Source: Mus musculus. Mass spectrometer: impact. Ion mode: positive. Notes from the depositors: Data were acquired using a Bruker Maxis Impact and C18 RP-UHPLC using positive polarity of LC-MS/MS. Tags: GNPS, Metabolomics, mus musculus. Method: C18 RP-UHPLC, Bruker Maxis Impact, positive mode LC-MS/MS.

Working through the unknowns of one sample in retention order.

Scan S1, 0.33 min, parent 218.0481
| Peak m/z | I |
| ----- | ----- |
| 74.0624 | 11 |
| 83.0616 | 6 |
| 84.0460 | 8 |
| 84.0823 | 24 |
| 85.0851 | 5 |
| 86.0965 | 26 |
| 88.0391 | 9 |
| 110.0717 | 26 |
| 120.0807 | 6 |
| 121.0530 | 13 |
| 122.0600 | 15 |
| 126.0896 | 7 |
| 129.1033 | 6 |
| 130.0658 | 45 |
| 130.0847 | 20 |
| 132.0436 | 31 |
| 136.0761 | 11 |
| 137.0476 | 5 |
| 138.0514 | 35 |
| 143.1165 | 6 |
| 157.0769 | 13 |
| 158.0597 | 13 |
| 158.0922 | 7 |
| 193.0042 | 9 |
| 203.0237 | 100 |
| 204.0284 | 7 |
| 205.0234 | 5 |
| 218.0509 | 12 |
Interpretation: C8H12NO4S+; most likely C8H11NO4S as [M+H]+. No structure assigned. This scan alone may not settle the call. Confidence 0.92.
Structure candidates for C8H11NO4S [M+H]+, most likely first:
  25% 4-amino-5-methoxy-2-methylbenzenesulfonic acid, COc1cc(S(=O)(=O)O)c(C)cc1N
  7% 4-methoxy-3-(methylamino)benzenesulfonic acid, CNc1cc(S(=O)(=O)O)ccc1OC
  68% other
Peak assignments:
  86.0965 C5H12N+
  88.0391 C3H6NO2+
  121.0530 C7H7NO+•
  122.0600 C7H8NO+ (loss of CH4O3S)
  132.0436 C8H6NO+ (loss of H6O3S)
  136.0761 C8H10NO+ (loss of H2O3S)
  203.0237 C7H9NO4S+•

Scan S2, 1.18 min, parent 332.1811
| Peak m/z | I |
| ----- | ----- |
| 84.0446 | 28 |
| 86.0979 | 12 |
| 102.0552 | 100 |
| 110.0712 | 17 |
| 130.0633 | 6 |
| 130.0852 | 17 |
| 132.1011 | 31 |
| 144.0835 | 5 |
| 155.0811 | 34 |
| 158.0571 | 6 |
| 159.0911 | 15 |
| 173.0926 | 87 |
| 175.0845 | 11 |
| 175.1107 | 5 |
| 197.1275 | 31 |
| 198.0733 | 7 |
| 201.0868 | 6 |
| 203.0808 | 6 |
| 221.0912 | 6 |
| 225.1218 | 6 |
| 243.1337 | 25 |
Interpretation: C14H26N3O6+; most likely C14H25N3O6 as [M+H]+. No structure assigned. Confidence 0.81.
Peak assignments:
  84.0446 C4H6NO+
  102.0552 C4H8NO2+
  110.0712 C5H8N3+
  130.0852 C6H12NO2+
  132.1011 C6H14NO2+
  155.0811 C7H11N2O2+
  159.0911 C10H11N2+
  173.0926 C7H13N2O3+
  175.1107 C12H15O+
  197.1275 C10H17N2O2+
  201.0868 C8H13N2O4+
  203.0808 C11H11N2O2+
  221.0912 C11H13N2O3+
  243.1337 C11H19N2O4+ (loss of C3H7NO2)

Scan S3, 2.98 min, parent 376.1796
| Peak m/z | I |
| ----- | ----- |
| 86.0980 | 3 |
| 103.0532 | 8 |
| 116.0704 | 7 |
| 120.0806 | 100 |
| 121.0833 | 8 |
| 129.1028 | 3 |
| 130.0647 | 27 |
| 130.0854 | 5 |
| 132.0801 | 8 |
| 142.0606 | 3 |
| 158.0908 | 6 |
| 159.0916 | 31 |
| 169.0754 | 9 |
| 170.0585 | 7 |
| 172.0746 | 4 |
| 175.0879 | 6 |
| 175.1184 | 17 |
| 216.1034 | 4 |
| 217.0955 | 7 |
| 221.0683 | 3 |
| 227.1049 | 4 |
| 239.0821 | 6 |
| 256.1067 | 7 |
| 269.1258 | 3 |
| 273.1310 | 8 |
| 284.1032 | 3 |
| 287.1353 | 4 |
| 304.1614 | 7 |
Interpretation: Formula candidates: C18H26N5O2S+ 0.11. Low-mass fragments fit 159.0916 C10H11N2+, 132.0801 C9H10N+, 130.0647 C9H8N+, 116.0704 C5H10NO2+. Commonly read as 159.0916 (tryptophan immonium), 130.0647 (indole methylene), though other structures fit.

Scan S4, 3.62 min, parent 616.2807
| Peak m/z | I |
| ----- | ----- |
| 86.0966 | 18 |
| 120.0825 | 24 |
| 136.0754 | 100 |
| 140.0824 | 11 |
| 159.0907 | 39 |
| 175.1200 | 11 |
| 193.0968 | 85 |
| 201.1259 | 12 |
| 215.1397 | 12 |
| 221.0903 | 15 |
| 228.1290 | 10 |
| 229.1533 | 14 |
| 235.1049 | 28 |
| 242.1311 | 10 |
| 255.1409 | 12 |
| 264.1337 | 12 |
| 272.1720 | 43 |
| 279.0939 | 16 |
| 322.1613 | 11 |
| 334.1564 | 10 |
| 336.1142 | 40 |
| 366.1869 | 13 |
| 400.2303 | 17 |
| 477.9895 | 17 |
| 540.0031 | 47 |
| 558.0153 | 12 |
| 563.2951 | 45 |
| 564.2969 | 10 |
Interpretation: Low-mass fragments fit 136.0754 C8H10NO+, 86.0966 C5H12N+. Commonly read as 136.0754 (tyrosine immonium), 86.0966 (leucine or isoleucine immonium), though other structures fit.

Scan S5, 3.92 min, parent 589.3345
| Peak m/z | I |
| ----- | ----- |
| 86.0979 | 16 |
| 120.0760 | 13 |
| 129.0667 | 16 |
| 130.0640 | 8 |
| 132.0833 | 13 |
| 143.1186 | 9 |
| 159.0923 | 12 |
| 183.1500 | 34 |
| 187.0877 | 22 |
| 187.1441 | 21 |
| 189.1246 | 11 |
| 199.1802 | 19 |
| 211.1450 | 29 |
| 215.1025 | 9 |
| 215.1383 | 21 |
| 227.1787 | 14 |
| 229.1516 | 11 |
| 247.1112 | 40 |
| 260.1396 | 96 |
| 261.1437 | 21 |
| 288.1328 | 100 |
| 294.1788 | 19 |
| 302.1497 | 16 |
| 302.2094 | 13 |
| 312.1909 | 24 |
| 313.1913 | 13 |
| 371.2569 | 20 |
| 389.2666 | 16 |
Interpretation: Best ion formula, uncertain: C29H45N6O7+. Confidence 0.52.
Peak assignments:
  143.1186 C7H15N2O+
  159.0923 C10H11N2+
  187.1441 C9H19N2O2+
  199.1802 C11H23N2O+
  215.1025 C9H15N2O4+
  215.1383 C10H19N2O3+
  227.1787 C17H23+
  247.1112 C18H15O+
  260.1396 C14H18N3O2+
  302.1497 C16H20N3O3+
  312.1909 C15H26N3O4+
  313.1913 C19H25N2O2+
  371.2569 C24H35O3+

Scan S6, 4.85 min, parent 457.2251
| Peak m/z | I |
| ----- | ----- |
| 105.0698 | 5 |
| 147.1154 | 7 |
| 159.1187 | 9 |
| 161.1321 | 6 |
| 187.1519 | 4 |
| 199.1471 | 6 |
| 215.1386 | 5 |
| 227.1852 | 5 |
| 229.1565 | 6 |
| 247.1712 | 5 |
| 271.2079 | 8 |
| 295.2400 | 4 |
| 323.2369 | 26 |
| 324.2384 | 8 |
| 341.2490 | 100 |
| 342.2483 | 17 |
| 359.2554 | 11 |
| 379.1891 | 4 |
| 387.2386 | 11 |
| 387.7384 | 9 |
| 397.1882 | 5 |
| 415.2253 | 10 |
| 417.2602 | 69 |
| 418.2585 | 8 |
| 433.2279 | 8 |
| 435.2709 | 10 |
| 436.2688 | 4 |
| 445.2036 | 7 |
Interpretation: C23H37O7S+; most likely C23H36O7S as [M+H]+. No structure assigned.
